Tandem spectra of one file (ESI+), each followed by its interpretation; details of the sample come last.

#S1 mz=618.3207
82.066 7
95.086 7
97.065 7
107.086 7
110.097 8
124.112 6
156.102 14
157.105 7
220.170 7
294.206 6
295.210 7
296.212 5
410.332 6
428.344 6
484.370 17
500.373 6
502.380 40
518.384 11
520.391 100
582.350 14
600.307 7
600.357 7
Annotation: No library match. Formula: undetermined. By mass alone: 156.102 C8H14NO2+, 124.112 C8H14N+, 110.097 C7H12N+, 107.086 C8H11+, 97.065 C6H9O+, 95.086 C7H11+, 82.066 C5H8N+. RT 10.0 min.

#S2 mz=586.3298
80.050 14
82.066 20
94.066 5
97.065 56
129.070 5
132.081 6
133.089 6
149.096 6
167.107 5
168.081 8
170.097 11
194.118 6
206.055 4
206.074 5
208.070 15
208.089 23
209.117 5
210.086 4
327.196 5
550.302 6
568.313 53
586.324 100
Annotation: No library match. Formula: undetermined. By mass alone: 170.097 C12H12N+, 149.096 C10H13O+, 132.081 C9H10N+, 129.070 C10H9+, 97.065 C6H9O+, 94.066 C6H8N+, 82.066 C5H8N+, 80.050 C5H6N+. RT 10.5 min.

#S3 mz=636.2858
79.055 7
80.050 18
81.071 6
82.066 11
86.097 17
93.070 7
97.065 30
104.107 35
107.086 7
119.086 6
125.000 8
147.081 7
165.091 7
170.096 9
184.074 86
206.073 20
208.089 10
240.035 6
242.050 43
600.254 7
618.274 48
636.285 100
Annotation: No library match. Formula: undetermined. By mass alone: 119.086 C9H11+, 107.086 C8H11+, 104.107 C5H14NO+, 97.065 C6H9O+, 93.070 C7H9+, 86.097 C5H12N+, 82.066 C5H8N+, 81.071 C6H9+, 80.050 C5H6N+, 79.055 C6H7+. RT 10.2 min.

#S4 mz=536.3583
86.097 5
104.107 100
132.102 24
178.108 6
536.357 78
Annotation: [M+H]+ of C30H49NO7; probably LDGCC 20:5, CCC=CCC=CCC=CCC=CCC=CCCCC(=O)OCC(O)COC(OCC[N+](C)(C)C)C(=O)[O-] or a near isomer. A better scan would help confirm this. RT 9.8 min.
Peak assignments: 86.097 = C5H12N+; 104.107 = C5H14NO+; 132.102 = C6H14NO2+; 178.108 = C7H16NO4+; 536.357 = C30H50NO7+ precursor

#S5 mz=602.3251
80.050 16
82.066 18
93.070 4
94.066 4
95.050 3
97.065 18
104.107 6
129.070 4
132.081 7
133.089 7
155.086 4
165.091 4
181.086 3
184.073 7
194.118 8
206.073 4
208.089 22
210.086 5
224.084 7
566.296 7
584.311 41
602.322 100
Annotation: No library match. Formula: undetermined. By mass alone: 155.086 C12H11+, 132.081 C9H10N+, 129.070 C10H9+, 104.107 C5H14NO+, 97.065 C6H9O+, 95.050 C6H7O+, 94.066 C6H8N+, 93.070 C7H9+, 82.066 C5H8N+, 80.050 C5H6N+. RT 10.1 min.

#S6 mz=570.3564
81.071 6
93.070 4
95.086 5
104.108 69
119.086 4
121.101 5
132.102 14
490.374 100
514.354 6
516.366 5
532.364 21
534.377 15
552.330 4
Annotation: Ion formula probably C30H53NO7P+. A better scan would help confirm this. RT 10.4 min.

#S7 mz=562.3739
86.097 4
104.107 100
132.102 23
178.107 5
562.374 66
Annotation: Tentatively LDGCC 22:6, CCC=CCC=CCC=CCC=CCC=CCC=CCCC(=O)OCC(O)COC(OCC[N+](C)(C)C)C(=O)[O-] or a related isomer (C32H51NO7, [M+H]+). RT 10.0 min.
Peak assignments: 86.097 = C5H12N+; 104.107 = C5H14NO+; 132.102 = C6H14NO2+; 178.107 = C7H16NO4+; 562.374 = C32H52NO7+ precursor
Chance of each structure for C32H51NO7 [M+H]+: LDGCC 22:6, CCC=CCC=CCC=CCC=CCC=CCC=CCCC(=O)OCC(O)COC(OCC[N+](C)(C)C)C(=O)[O-] (67%); CCC=CCC=CCC=CCC=CCC=CCC=CCCC(=O)OC(CO)COC(OCC[N+](C)(C)C)C(=O)[O-] (in silico) (3%); not listed (30%)

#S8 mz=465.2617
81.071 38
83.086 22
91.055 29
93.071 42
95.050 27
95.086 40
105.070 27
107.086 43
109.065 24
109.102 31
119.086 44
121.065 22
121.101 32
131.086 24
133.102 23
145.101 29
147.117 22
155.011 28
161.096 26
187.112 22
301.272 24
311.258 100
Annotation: Ion formula probably C22H42O8P+. A better scan would help confirm this. RT 9.9 min.
Peak assignments: 81.071 = C6H9+; 83.086 = C6H11+; 91.055 = C7H7+; 93.071 = C7H9+; 95.050 = C6H7O+; 95.086 = C7H11+; 105.070 = C8H9+; 107.086 = C8H11+; 109.065 = C7H9O+; 109.102 = C8H13+; 119.086 = C9H11+; 121.065 = C8H9O+; 121.101 = C9H13+; 131.086 = C10H11+; 147.117 = C11H15+; 155.011 = C3H8O5P+; 161.096 = C11H13O+; 187.112 = C13H15O+

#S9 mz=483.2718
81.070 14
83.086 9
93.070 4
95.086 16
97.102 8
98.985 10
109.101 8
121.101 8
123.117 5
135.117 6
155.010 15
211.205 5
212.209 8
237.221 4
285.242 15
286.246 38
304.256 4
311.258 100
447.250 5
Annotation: The ion is C22H44O9P+. RT 10.1 min.

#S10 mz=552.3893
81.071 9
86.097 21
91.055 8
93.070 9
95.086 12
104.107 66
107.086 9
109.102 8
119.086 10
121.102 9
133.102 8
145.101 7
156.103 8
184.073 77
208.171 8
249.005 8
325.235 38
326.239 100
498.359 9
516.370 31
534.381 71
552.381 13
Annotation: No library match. Formula: undetermined. Neutral losses: H2O to 534.381, 2 H2O to 516.370. By mass alone: 156.103 C8H14NO2+, 121.102 C9H13+, 119.086 C9H11+, 109.102 C8H13+, 107.086 C8H11+, 104.107 C5H14NO+, 95.086 C7H11+, 93.070 C7H9+, 91.055 C7H7+, 86.097 C5H12N+, 81.071 C6H9+. RT 9.7 min.

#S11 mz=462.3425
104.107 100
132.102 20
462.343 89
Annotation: Tentatively LDGCC 14:0, CCCCCCCCCCCCCC(=O)OCC(O)COC(OCC[N+](C)(C)C)C(=O)[O-] or a related isomer (C24H47NO7, [M+H]+). RT 9.9 min.
Peak assignments: 104.107 = C5H14NO+; 132.102 = C6H14NO2+; 462.343 = C24H48NO7+ precursor
Chance of each structure for C24H47NO7 [M+H]+: LDGCC 14:0, CCCCCCCCCCCCCC(=O)OCC(O)COC(OCC[N+](C)(C)C)C(=O)[O-] (63%); not listed (37%)

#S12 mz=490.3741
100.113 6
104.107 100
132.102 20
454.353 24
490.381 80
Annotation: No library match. Ranked ion formulas (unconfirmed): C26H52NO7+ (87% of fragment height). By mass alone: 132.102 C6H14NO2+, 104.107 C5H14NO+, 100.113 C6H14N+. RT 10.4 min.

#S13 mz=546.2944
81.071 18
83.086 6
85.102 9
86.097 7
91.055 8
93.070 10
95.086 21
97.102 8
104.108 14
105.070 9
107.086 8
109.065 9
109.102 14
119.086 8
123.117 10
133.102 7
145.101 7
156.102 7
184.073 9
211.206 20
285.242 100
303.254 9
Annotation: A weak lead: SQMG 14:0, C23H44O11S, [M+NH4]+. RT 9.6 min.
Peak assignments: 81.071 = C6H9+; 83.086 = C6H11+; 85.102 = C6H13+; 91.055 = C7H7+; 93.070 = C7H9+; 95.086 = C7H11+; 97.102 = C7H13+; 105.070 = C8H9+; 107.086 = C8H11+; 109.065 = C7H9O+; 109.102 = C8H13+; 119.086 = C9H11+; 123.117 = C9H15+; 156.102 = C8H14NO2+; 211.206 = C14H27O+; 285.242 = C17H33O3+; 303.254 = C17H35O4+

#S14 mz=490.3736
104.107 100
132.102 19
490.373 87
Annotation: [M+H]+ of C26H51NO7; probably LDGCC 16:0, CCCCCCCCCCCCCCCC(=O)OCC(O)COC(OCC[N+](C)(C)C)C(=O)[O-] or a near isomer. RT 10.3 min.
Peak assignments: 104.107 = C5H14NO+; 132.102 = C6H14NO2+; 490.373 = C26H52NO7+ precursor
Chance of each structure for C26H51NO7 [M+H]+: LDGCC 16:0, CCCCCCCCCCCCCCCC(=O)OCC(O)COC(OCC[N+](C)(C)C)C(=O)[O-] (84%); not listed (16%)

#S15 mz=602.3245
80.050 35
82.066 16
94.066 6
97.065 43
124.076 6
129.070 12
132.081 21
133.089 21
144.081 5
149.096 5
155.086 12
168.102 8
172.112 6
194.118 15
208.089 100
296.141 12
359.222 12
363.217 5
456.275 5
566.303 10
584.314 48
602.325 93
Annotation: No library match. Formula: undetermined. By mass alone: 149.096 C10H13O+, 132.081 C9H10N+, 129.070 C10H9+, 124.076 C7H10NO+, 97.065 C6H9O+, 94.066 C6H8N+, 82.066 C5H8N+, 80.050 C5H6N+. RT 9.9 min.

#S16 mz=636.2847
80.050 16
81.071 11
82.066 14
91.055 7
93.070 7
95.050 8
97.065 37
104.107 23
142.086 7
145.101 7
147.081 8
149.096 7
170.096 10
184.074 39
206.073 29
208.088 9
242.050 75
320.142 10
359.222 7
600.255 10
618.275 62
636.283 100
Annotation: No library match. Formula: undetermined. By mass alone: 149.096 C10H13O+, 147.081 C10H11O+, 142.086 C7H12NO2+, 104.107 C5H14NO+, 97.065 C6H9O+, 95.050 C6H7O+, 93.070 C7H9+, 91.055 C7H7+, 82.066 C5H8N+, 81.071 C6H9+, 80.050 C5H6N+. RT 10.1 min.

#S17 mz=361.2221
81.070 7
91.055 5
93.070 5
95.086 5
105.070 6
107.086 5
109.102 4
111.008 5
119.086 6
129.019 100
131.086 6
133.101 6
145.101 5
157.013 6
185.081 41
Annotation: Tentatively Tributyl citrate, CCCCOC(=O)CC(O)(CC(=O)OCCCC)C(=O)OCCCC or a related isomer (C18H32O7, [M+H]+). RT 10.5 min.
Peak assignments: 81.070 = C6H9+; 91.055 = C7H7+; 93.070 = C7H9+; 95.086 = C7H11+; 105.070 = C8H9+; 107.086 = C8H11+; 109.102 = C8H13+; 111.008 = C5H3O3+; 119.086 = C9H11+; 129.019 = C5H5O4+; 131.086 = C10H11+; 157.013 = C6H5O5+; 185.081 = C9H13O4+

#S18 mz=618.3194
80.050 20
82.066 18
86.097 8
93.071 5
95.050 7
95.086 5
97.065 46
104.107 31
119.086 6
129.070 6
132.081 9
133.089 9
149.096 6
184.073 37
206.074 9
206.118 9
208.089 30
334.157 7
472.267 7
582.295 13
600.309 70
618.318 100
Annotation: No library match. Formula: undetermined. By mass alone: 149.096 C10H13O+, 132.081 C9H10N+, 129.070 C10H9+, 119.086 C9H11+, 104.107 C5H14NO+, 97.065 C6H9O+, 95.050 C6H7O+, 93.071 C7H9+, 86.097 C5H12N+, 82.066 C5H8N+, 80.050 C5H6N+. RT 9.7 min.

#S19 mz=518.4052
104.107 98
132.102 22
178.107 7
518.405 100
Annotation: Tentatively LDGCC 18:0, CCCCCCCCCCCCCCCCCC(=O)OCC(O)COC(OCC[N+](C)(C)C)C(=O)[O-] or a related isomer (C28H55NO7, [M+H]+). RT 10.6 min.
Peak assignments: 104.107 = C5H14NO+; 132.102 = C6H14NO2+; 178.107 = C7H16NO4+; 518.405 = C28H56NO7+ precursor
Chance of each structure for C28H55NO7 [M+H]+: LDGCC 18:0, CCCCCCCCCCCCCCCCCC(=O)OCC(O)COC(OCC[N+](C)(C)C)C(=O)[O-] (61%); not listed (39%)

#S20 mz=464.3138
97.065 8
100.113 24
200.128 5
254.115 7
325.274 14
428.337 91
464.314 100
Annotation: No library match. Formula: undetermined. Neutral losses: HCl to 428.337. By mass alone: 100.113 C6H14N+, 97.065 C6H9O+. RT 10.3 min.

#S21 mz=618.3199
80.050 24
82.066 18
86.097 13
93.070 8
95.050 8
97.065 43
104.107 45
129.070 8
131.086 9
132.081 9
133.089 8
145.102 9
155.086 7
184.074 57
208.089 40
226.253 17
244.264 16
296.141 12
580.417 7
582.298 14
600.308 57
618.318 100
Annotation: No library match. Formula: undetermined. By mass alone: 155.086 C12H11+, 132.081 C9H10N+, 131.086 C10H11+, 129.070 C10H9+, 104.107 C5H14NO+, 97.065 C6H9O+, 95.050 C6H7O+, 93.070 C7H9+, 86.097 C5H12N+, 82.066 C5H8N+, 80.050 C5H6N+. RT 9.6 min.

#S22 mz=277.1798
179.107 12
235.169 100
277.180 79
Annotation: Ion C17H25O3+, likely [M+H]+ of C17H24O3; structure open. RT 10.4 min.
Peak assignments: 179.107 = C11H15O2+; 235.169 = C15H23O2+; 277.180 = C17H25O3+ precursor
Chance of each structure for C17H24O3 [M+H]+: (3,6-ditert-butyl-2-formylphenyl) acetate, CC(=O)Oc1c(C(C)(C)C)ccc(C(C)(C)C)c1C=O (9%); (2,6-ditert-butyl-4-formylphenyl) acetate, CC(=O)Oc1c(C(C)(C)C)cc(C=O)cc1C(C)(C)C (4%); CC(=O)OC=C1C=C(C(C)(C)C)C(=O)C(C(C)(C)C)=C1 (3%); not listed (84%)

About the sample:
Source given for the study: environmental samples
Mass spectrometer: Q Exactive
Preparation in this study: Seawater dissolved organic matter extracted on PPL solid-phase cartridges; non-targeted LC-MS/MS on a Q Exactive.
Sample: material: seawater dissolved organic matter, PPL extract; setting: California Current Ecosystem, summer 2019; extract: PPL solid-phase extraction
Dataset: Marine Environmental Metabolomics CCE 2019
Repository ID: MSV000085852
